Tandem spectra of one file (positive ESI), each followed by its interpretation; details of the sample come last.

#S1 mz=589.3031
343.1665;100[C19H23N2O4+] 589.3019;74[C33H41N4O6+ precursor] 344.1694;22 587.2861;4 464.2198;4[C26H30N3O5+ (C7H11NO lost)] 466.2328;4 211.1236;4 164.0715;4 465.2261;4 467.2394;3 345.1741;3.
-> [M+H]+ of C33H40N4O6; best candidate, uncertain: C=CC1=C(C)C(CC2=NC(=Cc3[nH]c(CC4NC(=O)C(C)=C4CC)c(C)c3CCC(=O)O)C(CCC(=O)O)=C2C)NC1=O. Likely class: Tetrapyrroles and derivatives. Elutes at 3.6 min.
Possible structures for C33H40N4O6 [M+H]+ (probability): 59% C=CC1=C(C)C(CC2=NC(=Cc3[nH]c(CC4NC(=O)C(C)=C4CC)c(C)c3CCC(=O)O)C(CCC(=O)O)=C2C)NC1=O; 41% not listed

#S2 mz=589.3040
343.1665;100[C19H23N2O4+] 589.3024;46[C33H41N4O6+ precursor] 344.1722;27 587.2870;6 211.1262;5 164.0710;4 465.2245;3.
-> [M+H]+ of C33H40N4O6; best candidate, uncertain: C=CC1=C(C)C(CC2=NC(=Cc3[nH]c(CC4NC(=O)C(C)=C4CC)c(C)c3CCC(=O)O)C(CCC(=O)O)=C2C)NC1=O. Likely class: Tetrapyrroles and derivatives. Elutes at 3.6 min.
Possible structures for C33H40N4O6 [M+H]+ (probability): 59% C=CC1=C(C)C(CC2=NC(=Cc3[nH]c(CC4NC(=O)C(C)=C4CC)c(C)c3CCC(=O)O)C(CCC(=O)O)=C2C)NC1=O; 41% not listed

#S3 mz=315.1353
227.1189;100[C14H15N2O+ (C3H4O3 lost)] 149.0605;79[C9H9O2+ (C8H10N2O2 lost)] 255.1128;41[C15H15N2O2+ (C2H4O2 lost)] 287.1383;41 199.1249;38[C13H15N2+ (C4H4O4 lost)] 315.1308;23 297.1268;20[C17H17N2O3+ (H2O lost)] 269.1212;17 225.1029;16[C14H13N2O+ (C3H6O3 lost)] 174.0932;14[C11H12NO+ (C6H7NO3 lost)] 228.1373;13 144.0814;11[C10H10N+ (C7H9NO4 lost)] 150.0570;11[C8H8NO2+ (C9H11NO2 lost)] 253.1378;11 275.1336;11 228.9111;10 254.0017;10 136.0766;10[C8H10NO+ (C9H9NO3 lost)] 184.1236;10 267.1796;10 211.0873;10[C13H11N2O+ (C4H8O3 lost)] 257.9930;10.
-> Ion C17H19N2O4+, likely [M+H]+ of C17H18N2O4; structure open. Elutes at 3.5 min.
Possible structures for C17H18N2O4 [M+H]+ (probability): 18% C=CC1=C(C)C(=O)NC1=Cc1[nH]c(C=O)c(CCC(=O)O)c1C; 10% C=CC1=C(C)C(=Cc2[nH]c(C=O)c(CCC(=O)O)c2C)NC1=O; 3% O=C(O)CC(NC(=O)c1noc2c1CCCC2)c1ccccc1; 69% not listed

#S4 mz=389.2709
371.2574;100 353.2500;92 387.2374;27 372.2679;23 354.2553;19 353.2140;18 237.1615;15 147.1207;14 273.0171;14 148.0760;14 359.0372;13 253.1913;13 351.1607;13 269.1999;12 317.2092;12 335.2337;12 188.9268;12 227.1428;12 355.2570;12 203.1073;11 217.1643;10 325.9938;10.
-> Ion formula C24H37O4+; adduct and structure open. Elutes at 3.6 min.

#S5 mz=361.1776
255.1145;100[C15H15N2O2+ (C4H10O3 lost)] 297.1222;81 361.1769;37[C19H25N2O5+ precursor] 343.1656;36[C19H23N2O4+ (H2O lost)] 315.1368;29[C17H19N2O4+ (C2H6O lost)] 227.1166;23[C11H17NO4+•] 298.1278;15 213.1096;10 254.1045;10[C12H16NO5+ (C7H9N lost)] 256.1159;10 199.0857;10 345.0785;10 241.0982;9[C14H13N2O2+ (C5H12O3 lost)] 127.0750;9[C7H11O2+] 210.0890;8 243.1110;8 197.1024;8 299.1414;8[C17H19N2O3+ (C2H6O2 lost)] 316.1396;8 359.1369;8 303.1121;8 252.1023;8[C16H14NO2+ (C3H11NO3 lost)].
-> Ion C19H25N2O5+, likely [M+H]+ of C19H24N2O5; structure open. Elutes at 3.7 min.
Possible structures for C19H24N2O5 [M+H]+ (probability): 39% CCOC(=O)C(=NO)C1=NC2(CCCC2)Cc2cc(OC)c(OC)cc21; 16% CCOC(=O)c1cnc2c(OC)cccc2c1NCCCCCC(=O)O; 45% not listed

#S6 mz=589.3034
343.1666;100[C19H23N2O4+] 589.3032;64[C33H41N4O6+ precursor] 344.1698;24 587.2856;7 211.1248;4[C14H15N2+] 345.1754;3 465.2241;3 164.0703;3.
-> [M+H]+ of C33H40N4O6; best candidate, uncertain: C=CC1=C(C)C(CC2=NC(=Cc3[nH]c(CC4NC(=O)C(C)=C4CC)c(C)c3CCC(=O)O)C(CCC(=O)O)=C2C)NC1=O. Likely class: Tetrapyrroles and derivatives. Elutes at 3.6 min.
Possible structures for C33H40N4O6 [M+H]+ (probability): 59% C=CC1=C(C)C(CC2=NC(=Cc3[nH]c(CC4NC(=O)C(C)=C4CC)c(C)c3CCC(=O)O)C(CCC(=O)O)=C2C)NC1=O; 41% not listed

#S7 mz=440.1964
177.0562;100[C10H9O3+] 145.0295;58[C9H5O2+] 323.0942;18[C19H15O5+ (C2H15NO4 lost)] 178.0589;16 248.1286;16[C14H18NO3+ (C7H12O6 lost)] 117.0374;15 149.0578;15 297.1089;13 341.2368;10 355.2081;8 357.2256;7 369.2724;7 381.1549;7[C19H25O8+ (C2H5NO lost)] 206.1651;7 421.1633;7 126.0336;6 235.0754;6[C16H11O2+] 256.0631;6 347.1462;6 405.1293;6 334.0025;6 399.0455;6.
-> Tentative composition C21H30NO9+. This scan alone may not settle the call. Elutes at 3.8 min.

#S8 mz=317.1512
302.1010;100 256.1001;65[C15H14NO3+ (C2H7NO lost)] 188.0716;61[C11H10NO2+ (C6H11NO2 lost)] 194.0833;41[C10H12NO3+ (C7H9NO lost)] 149.0615;39[C9H9O2+ (C8H12N2O2 lost)] 284.0930;37 214.0885;32[C13H12NO2+ (C4H9NO2 lost)] 299.1379;30 228.1042;27[C14H14NO2+ (C3H7NO2 lost)] 257.0987;21 136.0766;19[C8H10NO+ (C9H11NO3 lost)] 300.1133;18 303.1037;18 274.1065;18 184.0639;17[C11H8N2O+•] 249.0832;17 180.0793;16[C10H12O3+•] 242.9689;15 212.0938;15[C10H14NO4+ (C7H7N lost)] 225.0995;14[C11H15NO4+•] 271.1475;14[C16H19N2O2+ (CH2O2 lost)] 166.0858;13.
-> Ion C17H21N2O4+, likely [M+H]+ of C17H20N2O4; structure open. Elutes at 3.3 min.

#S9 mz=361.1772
297.1244;100[C17H17N2O3+ (C2H8O2 lost)] 255.1149;77[C15H15N2O2+ (C4H10O3 lost)] 315.1372;71[C17H19N2O4+ (C2H6O lost)] 361.1767;58[C19H25N2O5+ precursor] 227.1181;29[C14H15N2O+ (C5H10O4 lost)] 343.1680;28[C19H23N2O4+ (H2O lost)] 240.0912;23[C14H12N2O2+•] 225.0789;21[C11H13O5+ (C8H12N2 lost)] 256.1203;19 198.0904;17[C10H14O4+•] 298.1257;16 238.0879;15 241.0994;13[C14H13N2O2+ (C5H12O3 lost)] 211.0892;10[C13H11N2O+ (C6H14O4 lost)] 254.1185;10[C16H16NO2+ (C3H9NO3 lost)] 316.1401;9 228.0920;9 241.1335;9[C15H17N2O+ (C4H8O4 lost)] 224.1053;8 280.0999;8[C17H14NO3+ (C2H11NO2 lost)] 197.0804;8 255.0426;8.
-> Tentative composition C19H25N2O5+. This scan alone may not settle the call. Elutes at 3.7 min.
Possible structures for C19H24N2O5 [M+H]+ (probability): 24% CCOC(=O)C(=NO)C1=NC2(CCCC2)Cc2cc(OC)c(OC)cc21; 3% CCOC(=O)c1cnc2c(OC)cccc2c1NCCCCCC(=O)O; 73% not listed

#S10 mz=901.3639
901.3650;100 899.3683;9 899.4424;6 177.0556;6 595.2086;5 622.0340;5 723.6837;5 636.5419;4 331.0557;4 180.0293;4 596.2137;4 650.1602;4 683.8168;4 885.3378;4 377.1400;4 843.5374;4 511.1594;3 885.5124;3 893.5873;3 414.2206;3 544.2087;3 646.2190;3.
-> Tentative composition C48H54N4NaO12+. Another ion of the same compound would help confirm this. Elutes at 3.8 min.

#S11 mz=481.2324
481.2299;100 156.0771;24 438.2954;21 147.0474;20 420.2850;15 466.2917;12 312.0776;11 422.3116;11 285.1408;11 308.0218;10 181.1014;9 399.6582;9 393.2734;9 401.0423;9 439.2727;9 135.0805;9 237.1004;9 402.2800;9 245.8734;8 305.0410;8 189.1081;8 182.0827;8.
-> Tentative composition C25H34N2NaO6+. Another ion of the same compound would help confirm this. Elutes at 3.3 min.

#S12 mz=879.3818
177.0560;100[C10H9O3+] 879.3820;77[C48H55N4O12+ precursor] 615.2345;47 323.0956;39 145.0267;24[C4H5N2O4+] 439.1802;20 411.2020;20 616.2321;15[C33H34N3O9+] 208.0772;13[C14H10NO+] 147.0464;11 178.0588;11 705.6791;11 251.1167;10[C11H15N4O3+] 500.0198;9 773.8571;8 291.0645;8[C13H11N2O6+] 324.0989;8 651.1689;8[C35H27N2O11+] 422.1613;8 559.7076;8 300.2282;8[C15H30N3O3+] 520.3351;7[C35H42N3O+].
-> Tentative composition C48H55N4O12+. This scan alone may not settle the call. Elutes at 3.8 min.

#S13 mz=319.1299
302.1030;100[C16H16NO5+ (NH3 lost)] 166.0874;49[C9H12NO2+ (C7H7NO3 lost)] 148.0765;44[C9H10NO+ (C7H9NO4 lost)] 319.1298;36[C16H19N2O5+ precursor] 194.0828;36[C10H12NO3+ (C6H7NO2 lost)] 256.0967;32[C15H14NO3+ (CH5NO2 lost)] 301.1525;30 303.1081;19 284.0920;18[C16H14NO4+ (H2O + NH3 lost)] 291.1721;13 273.1589;12 188.0722;12[C11H10NO2+ (C5H9NO3 lost)] 274.1080;8[C15H16NO4+ (CH3NO lost)] 136.0741;7 149.0846;7 301.1212;6[C16H17N2O4+ (H2O lost)] 162.0565;6[C9H8NO2+ (C7H11NO3 lost)] 135.0683;6 214.0863;6[C13H12NO2+ (C3H7NO3 lost)] 167.0930;6 200.1105;5 285.0883;5[C15H13N2O4+ (CH6O lost)].
-> Tentative composition C16H19N2O5+. Elutes at 3.3 min.

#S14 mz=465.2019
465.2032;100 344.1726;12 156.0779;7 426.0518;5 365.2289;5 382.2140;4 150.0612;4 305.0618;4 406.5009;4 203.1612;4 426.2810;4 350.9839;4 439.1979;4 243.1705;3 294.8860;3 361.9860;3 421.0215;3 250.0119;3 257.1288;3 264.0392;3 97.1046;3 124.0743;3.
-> Ion formula C24H30N2NaO6+; adduct and structure open. Another ion of the same compound would help confirm this. Elutes at 3.3 min.

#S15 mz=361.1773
255.1136;100[C15H15N2O2+ (C4H10O3 lost)] 297.1240;82[C17H17N2O3+ (C2H8O2 lost)] 361.1776;44[C19H25N2O5+ precursor] 315.1376;34[C17H19N2O4+ (C2H6O lost)] 343.1662;31[C19H23N2O4+ (H2O lost)] 299.1412;16[C17H19N2O3+ (C2H6O2 lost)] 316.1374;14 184.0731;11[C9H12O4+•] 238.0860;11[C12H14O5+•] 228.1175;11[C15H16O2+•] 359.1948;11 256.1182;10 298.1093;10[C17H16NO4+ (C2H9NO lost)] 212.0992;9 254.1135;9 186.0878;9 344.2238;8 243.1162;7[C14H15N2O2+ (C5H10O3 lost)] 227.1172;7 240.0907;7 156.0648;7 197.1070;7.
-> Tentative composition C19H25N2O5+. Elutes at 3.8 min.
Possible structures for C19H24N2O5 [M+H]+ (probability): 39% CCOC(=O)C(=NO)C1=NC2(CCCC2)Cc2cc(OC)c(OC)cc21; 4% CCOC(=O)c1cnc2c(OC)cccc2c1NCCCCCC(=O)O; 57% not listed

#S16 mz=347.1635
301.1192;100[C16H17N2O4+ (C2H6O lost)] 241.0992;86[C14H13N2O2+ (C4H10O3 lost)] 283.1136;40 255.1141;26[C15H15N2O2+ (C3H8O3 lost)] 302.1222;24 213.1036;20[C13H13N2O+ (C5H10O4 lost)] 242.1015;17 198.0855;15 281.0790;15 215.0025;15 212.0972;12[C13H12N2O+•] 175.1310;12 229.0409;12 284.1147;12 297.0768;12 211.0862;10[C10H13NO4+•] 222.0779;10[C11H12NO4+ (C7H11NO lost)] 325.1589;10 227.0831;10[C13H11N2O2+ (C5H12O3 lost)] 219.0904;9 228.0763;9 265.0444;9.
-> Tentative composition C18H23N2O5+. This scan alone may not settle the call. Elutes at 3.3 min.

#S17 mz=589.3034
343.1671;100[C19H23N2O4+] 589.3037;71[C33H41N4O6+ precursor] 344.1703;22 587.2893;5 465.2240;4[C30H29N2O3+ (C3H12N2O3 lost)] 464.2184;4 345.1725;4 211.1233;4.
-> [M+H]+ of C33H40N4O6; best candidate, uncertain: C=CC1=C(C)C(CC2=NC(=Cc3[nH]c(CC4NC(=O)C(C)=C4CC)c(C)c3CCC(=O)O)C(CCC(=O)O)=C2C)NC1=O. Likely class: Tetrapyrroles and derivatives. Elutes at 3.7 min.
Possible structures for C33H40N4O6 [M+H]+ (probability): 59% C=CC1=C(C)C(CC2=NC(=Cc3[nH]c(CC4NC(=O)C(C)=C4CC)c(C)c3CCC(=O)O)C(CCC(=O)O)=C2C)NC1=O; 41% not listed

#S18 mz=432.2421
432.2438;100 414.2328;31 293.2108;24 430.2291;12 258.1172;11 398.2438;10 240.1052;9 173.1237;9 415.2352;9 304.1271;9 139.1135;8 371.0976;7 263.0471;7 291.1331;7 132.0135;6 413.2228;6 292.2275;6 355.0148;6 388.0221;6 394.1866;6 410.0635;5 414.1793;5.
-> Precursor loses H2O to 414.2328. Low-mass fragments fit 139.1135 C9H15O+. Elutes at 3.8 min.

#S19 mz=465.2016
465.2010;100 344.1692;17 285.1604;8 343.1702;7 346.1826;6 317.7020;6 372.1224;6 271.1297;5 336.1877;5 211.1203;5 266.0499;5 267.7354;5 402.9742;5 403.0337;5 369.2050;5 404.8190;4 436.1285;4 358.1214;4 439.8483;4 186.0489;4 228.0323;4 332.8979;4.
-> Tentative composition C24H30N2NaO6+. Another ion of the same compound would help confirm this. Elutes at 3.3 min.

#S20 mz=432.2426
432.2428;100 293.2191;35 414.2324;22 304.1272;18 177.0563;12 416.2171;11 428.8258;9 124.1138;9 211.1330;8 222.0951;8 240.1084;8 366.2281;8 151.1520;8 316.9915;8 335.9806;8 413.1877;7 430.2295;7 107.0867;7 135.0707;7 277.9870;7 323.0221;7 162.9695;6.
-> Precursor loses H2O to 414.2324. Low-mass fragments fit 124.1138 C8H14N+, 107.0867 C8H11+. Elutes at 3.7 min.

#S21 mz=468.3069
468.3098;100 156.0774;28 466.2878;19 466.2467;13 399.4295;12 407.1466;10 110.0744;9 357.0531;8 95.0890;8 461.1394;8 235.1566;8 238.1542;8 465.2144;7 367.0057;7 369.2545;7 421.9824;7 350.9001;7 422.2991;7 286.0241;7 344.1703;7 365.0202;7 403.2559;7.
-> No confident match or formula. Elutes at 3.5 min.

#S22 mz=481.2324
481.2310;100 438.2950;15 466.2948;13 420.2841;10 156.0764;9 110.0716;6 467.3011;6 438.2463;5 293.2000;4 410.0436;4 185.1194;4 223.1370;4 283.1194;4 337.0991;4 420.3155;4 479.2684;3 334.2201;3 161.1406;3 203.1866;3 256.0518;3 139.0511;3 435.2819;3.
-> Tentative composition C25H34N2NaO6+. Another ion of the same compound would help confirm this. Elutes at 3.3 min.

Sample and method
Organism or sample type: Homo sapiens
Acquired on: impact
Sample metadata: clinical group: healthy; method: C18 reverse phase, ESI positive, Maxis Impact HD; material: feces; time: day 6; extract: ethanol-water (9:1)
Data set: Malawi Legume Study
Repository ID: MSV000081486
